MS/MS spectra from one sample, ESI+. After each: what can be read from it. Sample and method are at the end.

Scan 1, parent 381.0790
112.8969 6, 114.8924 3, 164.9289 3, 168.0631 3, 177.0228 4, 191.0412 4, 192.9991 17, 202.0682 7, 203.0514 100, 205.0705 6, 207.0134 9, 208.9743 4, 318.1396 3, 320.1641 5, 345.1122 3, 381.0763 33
Ion formula probably C15H18NaO10+. This scan alone may not settle the call. Confidence 0.76. Observed at 15 s.
Peak formulas, by exact mass: 192.9991 = C5H5O8+; 203.0514 = C6H12NaO6+; 205.0705 = C8H13O6+; 207.0134 = C6H7O8+; 381.0763 = C15H18NaO10+ (precursor)

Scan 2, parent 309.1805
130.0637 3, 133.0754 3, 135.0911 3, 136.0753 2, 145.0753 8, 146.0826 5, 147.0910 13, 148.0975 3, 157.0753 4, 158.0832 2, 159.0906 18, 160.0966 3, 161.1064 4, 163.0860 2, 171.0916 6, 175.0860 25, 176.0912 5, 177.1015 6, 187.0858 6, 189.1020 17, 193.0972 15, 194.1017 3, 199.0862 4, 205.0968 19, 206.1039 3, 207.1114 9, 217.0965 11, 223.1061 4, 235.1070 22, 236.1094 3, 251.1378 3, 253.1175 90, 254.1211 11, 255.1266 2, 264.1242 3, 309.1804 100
Likely calcium adduct ion: CaC15H29N2O2+. Confidence 0.54. Observed at 26 s.

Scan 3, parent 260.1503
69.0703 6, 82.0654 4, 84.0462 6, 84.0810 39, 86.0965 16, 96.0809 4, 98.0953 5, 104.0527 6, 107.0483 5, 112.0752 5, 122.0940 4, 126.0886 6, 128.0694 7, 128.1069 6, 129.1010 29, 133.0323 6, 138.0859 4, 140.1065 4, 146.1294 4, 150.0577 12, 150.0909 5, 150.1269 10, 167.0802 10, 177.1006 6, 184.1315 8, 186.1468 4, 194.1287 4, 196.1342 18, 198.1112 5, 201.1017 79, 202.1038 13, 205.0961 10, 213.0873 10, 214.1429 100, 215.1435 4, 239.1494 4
Ion formula probably C12H22NO5+. Confidence 0.79. Observed at 30 s.
Peak formulas, by exact mass: 69.0703 = C5H9+; 84.0810 = C5H10N+; 86.0965 = C5H12N+; 96.0809 = C6H10N+; 98.0953 = C6H12N+; 107.0483 = C7H7O+; 112.0752 = C6H10NO+; 128.0694 = C6H10NO2+; 128.1069 = C7H14NO+; 140.1065 = C8H14NO+; 150.0909 = C9H12NO+; 150.1269 = C10H16N+; 184.1315 = C10H18NO2+ (C2H4O3 lost); 186.1468 = C10H20NO2+ (C2H2O3 lost); 196.1342 = C11H18NO2+ (CH2O2 + H2O lost); 198.1112 = C10H16NO3+ (C2H6O2 lost); 214.1429 = C11H20NO3+ (CH2O2 lost)

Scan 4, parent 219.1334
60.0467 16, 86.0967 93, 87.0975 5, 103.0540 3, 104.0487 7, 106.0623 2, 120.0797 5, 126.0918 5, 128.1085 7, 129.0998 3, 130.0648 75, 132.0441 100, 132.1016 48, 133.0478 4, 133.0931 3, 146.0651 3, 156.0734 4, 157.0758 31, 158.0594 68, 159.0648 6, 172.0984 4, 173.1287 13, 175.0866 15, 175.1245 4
The ion is C9H19N2O4+. Much of the strong signal is not assigned to this ion. Observed at 34 s.

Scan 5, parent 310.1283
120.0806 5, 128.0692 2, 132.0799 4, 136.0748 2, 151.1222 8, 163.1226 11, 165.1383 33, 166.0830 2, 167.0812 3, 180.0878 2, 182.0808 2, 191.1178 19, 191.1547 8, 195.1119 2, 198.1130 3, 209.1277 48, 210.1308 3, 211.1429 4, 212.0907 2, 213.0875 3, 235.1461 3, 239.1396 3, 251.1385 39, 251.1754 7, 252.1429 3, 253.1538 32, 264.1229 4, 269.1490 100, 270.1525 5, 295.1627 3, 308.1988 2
Ion formula probably C15H20NO6+. This scan alone may not settle the call. Much of the strong signal is not assigned to this ion. Observed at 36 s.

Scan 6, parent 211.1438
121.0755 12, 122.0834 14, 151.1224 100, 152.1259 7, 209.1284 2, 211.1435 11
Ion C11H19N2O2+, likely [M+H]+ of C11H18N2O2; structure open. Confidence 0.82. Observed at 39 s.
Peak formulas, by exact mass: 121.0755 = C7H9N2+ (C4H10O2 lost); 151.1224 = C9H15N2+ (C2H4O2 lost); 211.1435 = C11H19N2O2+ (precursor)

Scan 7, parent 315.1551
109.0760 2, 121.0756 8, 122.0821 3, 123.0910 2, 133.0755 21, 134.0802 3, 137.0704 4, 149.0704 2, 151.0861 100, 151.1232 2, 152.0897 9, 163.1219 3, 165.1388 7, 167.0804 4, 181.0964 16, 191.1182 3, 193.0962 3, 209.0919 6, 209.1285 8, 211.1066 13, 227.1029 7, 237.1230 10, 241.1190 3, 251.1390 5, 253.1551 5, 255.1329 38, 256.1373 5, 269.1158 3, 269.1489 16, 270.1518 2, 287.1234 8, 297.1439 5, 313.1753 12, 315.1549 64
Ion formula probably C14H23N2O6+. Confidence 0.70. Observed at 43 s.
Peak formulas, by exact mass: 121.0756 = C7H9N2+; 133.0755 = C8H9N2+; 151.0861 = C8H11N2O+; 165.1388 = C10H17N2+; 167.0804 = C8H11N2O2+; 181.0964 = C9H13N2O2+; 209.0919 = C10H13N2O3+; 209.1285 = C11H17N2O2+; 211.1066 = C10H15N2O3+; 227.1029 = C10H15N2O4+ (C4H8O2 lost); 237.1230 = C12H17N2O3+ (C2H6O3 lost); 251.1390 = C13H19N2O3+ (CH2O2 + H2O lost); 253.1551 = C13H21N2O3+ (CH2O3 lost); 255.1329 = C12H19N2O4+ (C2H4O2 lost); 269.1489 = C13H21N2O4+ (CH2O2 lost); 287.1234 = C12H19N2O6+ (C2H4 lost); 297.1439 = C14H21N2O5+ (H2O lost); 315.1549 = C14H23N2O6+ (precursor)

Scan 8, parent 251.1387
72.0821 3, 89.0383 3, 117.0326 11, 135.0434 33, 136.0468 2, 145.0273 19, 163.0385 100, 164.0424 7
Likely Caffeoyl putrescin, NCCCCNC(=O)C=Cc1ccc(O)c(O)c1 (C13H18N2O3, [M+H]+). Confidence 0.88. Observed at 44 s.
Candidates for C13H18N2O3 [M+H]+, with the chance of each: Caffeoyl putrescin, NCCCCNC(=O)C=Cc1ccc(O)c(O)c1: 88%; other: 12%
Peak formulas, by exact mass: 117.0326 = C8H5O+; 135.0434 = C8H7O2+ from *C=Cc1ccc(O)c(O)c1; 163.0385 = C9H7O3+ caffeoyl acylium

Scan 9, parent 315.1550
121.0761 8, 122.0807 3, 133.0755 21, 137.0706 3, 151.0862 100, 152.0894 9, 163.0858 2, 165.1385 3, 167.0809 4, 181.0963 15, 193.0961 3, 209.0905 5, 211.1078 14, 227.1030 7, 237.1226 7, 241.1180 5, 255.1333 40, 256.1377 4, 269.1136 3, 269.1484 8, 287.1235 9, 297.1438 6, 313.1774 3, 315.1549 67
Ion formula probably C14H23N2O6+. Confidence 0.70. Observed at 45 s.
Peak formulas, by exact mass: 121.0761 = C7H9N2+; 133.0755 = C8H9N2+; 151.0862 = C8H11N2O+; 167.0809 = C8H11N2O2+; 181.0963 = C9H13N2O2+; 209.0905 = C10H13N2O3+; 211.1078 = C10H15N2O3+; 227.1030 = C10H15N2O4+ (C4H8O2 lost); 237.1226 = C12H17N2O3+ (C2H6O3 lost); 241.1180 = C11H17N2O4+ (C3H6O2 lost); 255.1333 = C12H19N2O4+ (C2H4O2 lost); 269.1484 = C13H21N2O4+ (CH2O2 lost); 287.1235 = C12H19N2O6+ (C2H4 lost); 297.1438 = C14H21N2O5+ (H2O lost); 315.1549 = C14H23N2O6+ (precursor)

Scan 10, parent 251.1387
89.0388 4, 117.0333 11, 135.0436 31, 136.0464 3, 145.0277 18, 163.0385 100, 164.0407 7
Likely Caffeoyl putrescin, NCCCCNC(=O)C=Cc1ccc(O)c(O)c1 (C13H18N2O3, [M+H]+). Confidence 0.88. Observed at 46 s.
Candidates for C13H18N2O3 [M+H]+, with the chance of each: Caffeoyl putrescin, NCCCCNC(=O)C=Cc1ccc(O)c(O)c1: 88%; other: 12%
Peak formulas, by exact mass: 89.0388 = C7H5+; 117.0333 = C8H5O+; 135.0436 = C8H7O2+ from *C=Cc1ccc(O)c(O)c1; 163.0385 = C9H7O3+ caffeoyl acylium

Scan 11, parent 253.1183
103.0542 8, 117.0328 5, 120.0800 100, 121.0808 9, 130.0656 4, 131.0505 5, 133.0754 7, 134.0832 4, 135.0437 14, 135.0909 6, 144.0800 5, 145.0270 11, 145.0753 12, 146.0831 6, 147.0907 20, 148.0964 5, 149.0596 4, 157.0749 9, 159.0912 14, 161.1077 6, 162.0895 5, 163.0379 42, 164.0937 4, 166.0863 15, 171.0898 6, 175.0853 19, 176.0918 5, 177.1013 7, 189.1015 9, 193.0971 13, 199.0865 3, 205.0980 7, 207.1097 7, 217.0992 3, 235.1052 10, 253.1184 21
[M+H]+ of C12H16N2O4; a weak lead is Ser-phe, NC(CO)C(=O)NC(Cc1ccccc1)C(=O)O or something close to it. Confidence 0.56. Observed at 52 s.
Candidates for C12H16N2O4 [M+H]+, with the chance of each: Ser-phe, NC(CO)C(=O)NC(Cc1ccccc1)C(=O)O: 32%; other: 68%
Peak formulas, by exact mass: 103.0542 = C8H7+; 117.0328 = C8H5O+; 120.0800 = C8H10N+; 131.0505 = C9H7O+; 133.0754 = C8H9N2+; 135.0437 = C8H7O2+; 135.0909 = C8H11N2+; 144.0800 = C10H10N+; 145.0270 = C9H5O2+; 145.0753 = C9H9N2+; 147.0907 = C9H11N2+; 149.0596 = C9H9O2+; 157.0749 = C10H9N2+ (C2H8O4 lost); 159.0912 = C10H11N2+ (C2H6O4 lost); 161.1077 = C10H13N2+ (C2H4O4 lost); 162.0895 = C10H12NO+ (C2H5NO3 lost); 163.0379 = C9H7O3+ (C3H10N2O lost); 166.0863 = C9H12NO2+ (C3H5NO2 lost); 171.0898 = C11H11N2+ (CH6O4 lost); 175.0853 = C10H11N2O+ (C2H6O3 lost); 176.0918 = C7H14NO4+ (C5H3N lost); 177.1013 = C10H13N2O+ (C2H4O3 lost); 189.1015 = C11H13N2O+ (CH2O2 + H2O lost); 193.0971 = C10H13N2O2+ (C2H4O2 lost); 205.0980 = C11H13N2O2+ (CH4O2 lost); 207.1097 = C11H15N2O2+ (CH2O2 lost); 235.1052 = C12H15N2O3+ (H2O lost); 253.1184 = C12H17N2O4+ (precursor)

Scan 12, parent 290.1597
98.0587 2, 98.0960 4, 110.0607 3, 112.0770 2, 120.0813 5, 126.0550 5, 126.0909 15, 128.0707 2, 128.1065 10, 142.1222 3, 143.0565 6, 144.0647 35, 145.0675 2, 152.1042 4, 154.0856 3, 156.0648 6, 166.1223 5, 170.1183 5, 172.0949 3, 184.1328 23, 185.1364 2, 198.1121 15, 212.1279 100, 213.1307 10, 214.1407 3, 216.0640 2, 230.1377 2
Ion C13H24NO6+, likely [M+H]+ of C13H23NO6; structure open. Confidence 0.73. Observed at 52 s.
Peak formulas, by exact mass: 120.0813 = C8H10N+; 126.0550 = C6H8NO2+; 126.0909 = C7H12NO+; 128.1065 = C7H14NO+; 144.0647 = C6H10NO3+; 156.0648 = C7H10NO3+; 166.1223 = C10H16NO+; 170.1183 = C9H16NO2+; 184.1328 = C10H18NO2+; 198.1121 = C10H16NO3+ (C3H8O3 lost); 212.1279 = C11H18NO3+ (C2H6O3 lost)

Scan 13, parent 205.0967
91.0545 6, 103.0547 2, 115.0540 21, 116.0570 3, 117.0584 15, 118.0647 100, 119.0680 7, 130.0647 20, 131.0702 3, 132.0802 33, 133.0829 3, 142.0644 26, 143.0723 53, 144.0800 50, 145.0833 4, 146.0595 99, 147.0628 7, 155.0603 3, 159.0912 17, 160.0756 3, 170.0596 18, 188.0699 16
Likely Tryptophan, NC(Cc1c[nH]c2ccccc12)C(=O)O (C11H12N2O2, [M+H]+). Confidence 0.72. Observed at 54 s.
Candidates for C11H12N2O2 [M+H]+, with the chance of each: Tryptophan, NC(Cc1c[nH]c2ccccc12)C(=O)O: 72%; other: 28%
Peak formulas, by exact mass: 91.0545 = C7H7+; 115.0540 = C9H7+ (C2H6N2O2 lost); 118.0647 = C8H8N+ from *c1c[nH]c2ccccc12; 130.0647 = C9H8N+ indolylmethyl (quinolinium); 132.0802 = C9H10N+ from *Cc1c[nH]c2ccccc12; 142.0644 = C10H8N+ (CH5NO2 lost); 144.0800 = C10H10N+ (CH3NO2 lost); 146.0595 = C9H8NO+ (C2H5NO lost); 159.0912 = C10H11N2+ tryptophan immonium; 170.0596 = C11H8NO+ (H2O + NH3 lost); 188.0699 = C11H10NO2+ (NH3 lost)

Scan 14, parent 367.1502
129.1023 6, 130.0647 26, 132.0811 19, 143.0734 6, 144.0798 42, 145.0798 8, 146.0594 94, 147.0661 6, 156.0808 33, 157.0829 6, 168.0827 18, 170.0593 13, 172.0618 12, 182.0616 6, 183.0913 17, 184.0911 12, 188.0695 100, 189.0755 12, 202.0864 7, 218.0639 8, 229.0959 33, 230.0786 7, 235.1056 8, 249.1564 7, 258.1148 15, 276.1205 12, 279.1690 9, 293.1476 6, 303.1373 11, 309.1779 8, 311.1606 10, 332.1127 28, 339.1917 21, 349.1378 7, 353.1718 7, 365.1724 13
Tentatively 1-beta-D-Glucopyranosyl-L-tryptophan, NC(Cc1cn(C2OC(CO)C(O)C(O)C2O)c2ccccc12)C(=O)O (C17H22N2O7, [M+H]+). Confidence 0.69. Observed at 56 s.
Candidates for C17H22N2O7 [M+H]+, with the chance of each: 1-beta-D-Glucopyranosyl-L-tryptophan, NC(Cc1cn(C2OC(CO)C(O)C(O)C2O)c2ccccc12)C(=O)O: 69%; Tryptophan 2-C-mannoside, NC(Cc1c(C2OC(CO)C(O)C(O)C2O)[nH]c2ccccc12)C(=O)O: 9%; other: 22%
Peak formulas, by exact mass: 129.1023 = C6H13N2O+; 130.0647 = C9H8N+; 132.0811 = C9H10N+; 144.0798 = C10H10N+; 146.0594 = C9H8NO+; 147.0661 = C6H11O4+; 156.0808 = C11H10N+; 170.0593 = C11H8NO+; 183.0913 = C12H11N2+; 188.0695 = C11H10NO2+; 202.0864 = C12H12NO2+; 218.0639 = C8H12NO6+; 229.0959 = C13H13N2O2+; 230.0786 = C13H12NO3+; 235.1056 = C12H15N2O3+; 276.1205 = C15H18NO4+ (C2H5NO3 lost); 279.1690 = C15H23N2O3+ (C2O4 lost); 293.1476 = C15H21N2O4+ (C2H2O3 lost); 311.1606 = C15H23N2O5+ (C2O2 lost); 332.1127 = C17H18NO6+ (H2O + NH3 lost); 349.1378 = C17H21N2O6+ (H2O lost)

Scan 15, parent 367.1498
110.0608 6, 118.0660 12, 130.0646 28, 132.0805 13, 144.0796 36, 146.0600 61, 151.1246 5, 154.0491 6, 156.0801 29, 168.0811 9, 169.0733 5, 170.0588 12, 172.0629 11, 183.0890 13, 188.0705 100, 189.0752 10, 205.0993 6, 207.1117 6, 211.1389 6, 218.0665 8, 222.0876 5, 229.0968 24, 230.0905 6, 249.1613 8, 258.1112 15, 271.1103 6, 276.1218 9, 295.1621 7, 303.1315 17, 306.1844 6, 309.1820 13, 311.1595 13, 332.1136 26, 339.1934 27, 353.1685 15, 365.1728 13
Tentatively 1-beta-D-Glucopyranosyl-L-tryptophan, NC(Cc1cn(C2OC(CO)C(O)C(O)C2O)c2ccccc12)C(=O)O (C17H22N2O7, [M+H]+). Confidence 0.68. Observed at 57 s.
Candidates for C17H22N2O7 [M+H]+, with the chance of each: 1-beta-D-Glucopyranosyl-L-tryptophan, NC(Cc1cn(C2OC(CO)C(O)C(O)C2O)c2ccccc12)C(=O)O: 68%; Tryptophan 2-C-mannoside, NC(Cc1c(C2OC(CO)C(O)C(O)C2O)[nH]c2ccccc12)C(=O)O: 9%; other: 23%
Peak formulas, by exact mass: 110.0608 = C6H8NO+; 118.0660 = C8H8N+; 130.0646 = C9H8N+; 132.0805 = C9H10N+; 144.0796 = C10H10N+; 146.0600 = C9H8NO+; 154.0491 = C7H8NO3+; 156.0801 = C11H10N+; 168.0811 = C12H10N+; 170.0588 = C11H8NO+; 188.0705 = C11H10NO2+; 205.0993 = C16H13+; 207.1117 = C11H15N2O2+; 218.0665 = C8H12NO6+; 229.0968 = C13H13N2O2+; 249.1613 = C14H21N2O2+; 258.1112 = C15H16NO3+; 276.1218 = C15H18NO4+ (C2H5NO3 lost); 295.1621 = C15H23N2O4+ (C2O3 lost); 303.1315 = C16H19N2O4+ (CH2O2 + H2O lost); 311.1595 = C15H23N2O5+ (C2O2 lost); 332.1136 = C17H18NO6+ (H2O + NH3 lost)

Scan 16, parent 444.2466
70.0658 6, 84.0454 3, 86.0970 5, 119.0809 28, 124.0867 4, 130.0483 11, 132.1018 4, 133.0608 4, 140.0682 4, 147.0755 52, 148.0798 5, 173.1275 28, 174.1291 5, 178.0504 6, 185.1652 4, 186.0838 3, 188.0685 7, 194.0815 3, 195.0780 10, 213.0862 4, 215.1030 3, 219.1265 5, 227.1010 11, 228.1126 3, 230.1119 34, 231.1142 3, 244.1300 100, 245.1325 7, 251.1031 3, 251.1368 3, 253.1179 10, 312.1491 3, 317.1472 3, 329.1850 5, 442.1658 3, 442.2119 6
Ion formula probably C19H34N5O7+. Confidence 0.57. Observed at 62 s.
Peak formulas, by exact mass: 70.0658 = C4H8N+; 86.0970 = C5H12N+; 119.0809 = C4H11N2O2+; 124.0867 = C6H10N3+; 130.0483 = C5H8NO3+; 133.0608 = C4H9N2O3+; 147.0755 = C5H11N2O3+; 173.1275 = C8H17N2O2+; 178.0504 = C9H8NO3+; 185.1652 = C10H21N2O+; 213.0862 = C9H13N2O4+; 227.1010 = C10H15N2O4+; 230.1119 = C9H16N3O4+; 253.1179 = C12H17N2O4+

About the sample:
Source given for the study: food metagenome
Instrument: maXis
Extract: ethanol
Food description: potato puree
Material: White_potato_from_fresh_mashed_made_with_milk
Method: C18 RP-UHPLC, positive mode LC-MS/MS, Bruker maXis Impact
Title: GFOP - Food - Plate22 grain complex
